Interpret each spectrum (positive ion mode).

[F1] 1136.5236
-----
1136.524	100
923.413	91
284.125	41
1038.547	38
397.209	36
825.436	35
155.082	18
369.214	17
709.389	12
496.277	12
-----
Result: Mass differences fit H3PO4 to 1038.547. Fragments with one fitting formula: 155.082 C7H11N2O2+. Eluted at 274 s.

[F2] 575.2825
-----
575.284	100 (precursor)
428.215	44 (C18H30N5O7+)
331.162	38 (C13H23N4O6+)
217.134	30 (C13H17N2O+)
120.081	27 (C8H10N+)
245.129	27 (C14H17N2O2+)
129.102	21 (C6H13N2O+)
226.119	14 (C10H16N3O3+)
84.081	8 (C5H10N+)
216.098	8 (C8H14N3O4+)
-----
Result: [M+H]+ of C27H38N6O8; probably NC(=O)CCC(NC(=O)C1CCCN1C(=O)C1CCCN1C(=O)C(N)Cc1ccccc1)C(=O)NC(CO)C(=O)O or a near isomer. Likely class: Polypeptides. Eluted at 274 s.
Structure candidates for C27H38N6O8 [M+H]+, most likely first: NC(=O)CCC(NC(=O)C1CCCN1C(=O)C1CCCN1C(=O)C(N)Cc1ccccc1)C(=O)NC(CO)C(=O)O 77%; not listed 23%

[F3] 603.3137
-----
244.130	100 (C10H18N3O4+)
603.315	96 (precursor)
147.077	23 (C5H11N2O3+)
407.194	16 (C21H29NO7+•)
197.129	16 (C10H17N2O2+)
136.076	14 (C8H10NO+)
169.134	12 (C9H17N2O+)
130.050	8 (C5H8NO3+)
233.129	6 (C13H17N2O2+)
227.103	6
-----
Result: [M+H]+ of C29H42N6O8; probably CC(C)C(N)C(=O)N1CCCC1C(=O)NC(Cc1ccc(O)cc1)C(=O)N1CCCC1C(=O)NC(CCC(N)=O)C(=O)O or a near isomer. Likely class: Polypeptides. Eluted at 275 s.
Structure candidates for C29H42N6O8 [M+H]+, most likely first: CC(C)C(N)C(=O)N1CCCC1C(=O)NC(Cc1ccc(O)cc1)C(=O)N1CCCC1C(=O)NC(CCC(N)=O)C(=O)O 78%; not listed 22%

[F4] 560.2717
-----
245.114	100 (C10H17N2O5+)
560.272	63 (precursor)
169.097	26 (C8H13N2O2+)
141.102	24 (C7H13N2O+)
120.081	23 (C8H10N+)
392.182	20
316.166	12 (C17H22N3O3+)
217.134	6 (C13H17N2O+)
298.156	3
489.235	3
-----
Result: [M+H]+ of C27H37N5O8; probably CC(N)C(=O)N1CCCC1C(=O)NC(Cc1ccccc1)C(=O)N1CCCC1C(=O)NC(CCC(=O)O)C(=O)O or a near isomer. Likely class: Polypeptides. Eluted at 278 s.
Structure candidates for C27H37N5O8 [M+H]+, most likely first: CC(N)C(=O)N1CCCC1C(=O)NC(Cc1ccccc1)C(=O)N1CCCC1C(=O)NC(CCC(=O)O)C(=O)O 77%; not listed 23%

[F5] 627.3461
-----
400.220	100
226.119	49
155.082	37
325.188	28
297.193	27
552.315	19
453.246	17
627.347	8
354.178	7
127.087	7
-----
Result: Mass differences fit C2H5NO2 to 552.315. Fragments with one fitting formula: 155.082 C7H11N2O2+, 127.087 C6H11N2O+. Eluted at 278 s.

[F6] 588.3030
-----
588.303	100 (precursor)
326.171	69 (C15H24N3O5+)
263.139	65 (C14H19N2O3+)
169.134	40 (C9H17N2O+)
197.129	28 (C10H17N2O2+)
166.086	21 (C9H12NO2+)
392.182	16 (C19H26N3O6+)
374.172	11 (C19H24N3O5+)
120.081	9 (C8H10N+)
209.092	8 (C10H13N2O3+)
-----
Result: [M+H]+ of C29H41N5O8; probably CC(C)C(NC(=O)C1CCCN1)C(=O)NC(CCC(=O)O)C(=O)N1CCCC1C(=O)NC(Cc1ccccc1)C(=O)O or a near isomer. Likely class: Polypeptides. Eluted at 279 s.
Structure candidates for C29H41N5O8 [M+H]+, most likely first: CC(C)C(NC(=O)C1CCCN1)C(=O)NC(CCC(=O)O)C(=O)N1CCCC1C(=O)NC(Cc1ccccc1)C(=O)O 79%; not listed 21%

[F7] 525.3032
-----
341.219	100
525.303	61 (precursor)
70.065	35 (C4H8N+)
215.139	28 (C10H19N2O3+)
244.166	28 (C11H22N3O3+)
155.082	23 (C7H11N2O2+)
127.087	23 (C6H11N2O+)
272.161	21 (C12H22N3O4+)
147.113	10 (C6H15N2O2+)
226.155	8 (C11H20N3O2+)
-----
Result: Tentatively NCCCCC(NC(=O)C(CO)NC(=O)C1CCCN1C(=O)C1CCCN1C(=O)C1CCCN1)C(=O)O or a related isomer (C24H40N6O7, [M+H]+). Likely class: Polypeptides. Eluted at 281 s.

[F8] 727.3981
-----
515.291	100 (C20H43N4O11+)
284.125	41
514.288	41
285.128	24
155.082	20 (C7H11N2O2+)
398.212	18
397.209	15
611.323	10
370.217	10 (C26H28NO+)
369.214	9
-----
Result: Likely formula C32H54N8O11 ([M+H]+, ion C32H55N8O11+). Likely class: Carboxylic acids and derivatives. A better scan would help confirm this. Eluted at 283 s.

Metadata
Source: Bifidobacterium longum
MS platform: Orbitrap Fusion Lumos
Preparation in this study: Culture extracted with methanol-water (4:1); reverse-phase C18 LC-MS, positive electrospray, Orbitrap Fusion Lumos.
Extract: methanol-water (4:1)
Method: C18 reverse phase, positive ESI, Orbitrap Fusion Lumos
Treatment: cholic acid and deoxycholic acid without GR-7
Time: 8 hours
Material: culture
Dataset: Bile salt hydrolase Inhibitor (GR-7) and Cholic acid (CA)/Deoxycholic Acid (DCA) treated Bifidobacterium Samples
Keywords: Bifidobacterium, Bile Acids, GR-7
